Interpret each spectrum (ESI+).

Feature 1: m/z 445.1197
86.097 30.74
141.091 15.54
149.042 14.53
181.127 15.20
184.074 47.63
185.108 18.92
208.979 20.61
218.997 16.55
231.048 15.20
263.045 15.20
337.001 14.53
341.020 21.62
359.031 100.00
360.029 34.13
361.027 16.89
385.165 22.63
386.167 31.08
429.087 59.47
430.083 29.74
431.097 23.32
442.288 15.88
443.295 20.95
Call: No confident formula. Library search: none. Retention 741 s.

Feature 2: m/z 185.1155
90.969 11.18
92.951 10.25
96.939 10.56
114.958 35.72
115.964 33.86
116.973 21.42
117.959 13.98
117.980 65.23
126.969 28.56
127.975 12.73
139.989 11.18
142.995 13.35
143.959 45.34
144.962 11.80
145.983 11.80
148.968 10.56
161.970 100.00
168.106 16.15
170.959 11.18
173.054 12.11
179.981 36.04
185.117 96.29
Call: Likely inorganic or metal-containing ion. A better scan would help confirm this. Retention 755 s.

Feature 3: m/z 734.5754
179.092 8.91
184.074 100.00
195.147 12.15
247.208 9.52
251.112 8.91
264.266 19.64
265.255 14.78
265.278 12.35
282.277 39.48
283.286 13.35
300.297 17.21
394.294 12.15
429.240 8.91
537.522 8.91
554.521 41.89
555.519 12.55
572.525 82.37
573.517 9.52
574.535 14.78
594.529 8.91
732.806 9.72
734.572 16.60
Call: Losses from the precursor: C6H10O5 to 572.525. No confident formula. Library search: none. Retention 725 s.

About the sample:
Organism or sample type: Mus musculus
MS platform: maXis 4G
Study design: Plasma from portal vein and peripheral blood of germ-free and specific-pathogen-free mice was profiled to see how the gut microbiota shapes circulating metabolites such as bile acids. Each sample was run undiluted and at 10x dilution.
Material: peripheral blood plasma
Extract: methanol
Setting: specific-pathogen-free
Dose: 10x dilution
Dataset: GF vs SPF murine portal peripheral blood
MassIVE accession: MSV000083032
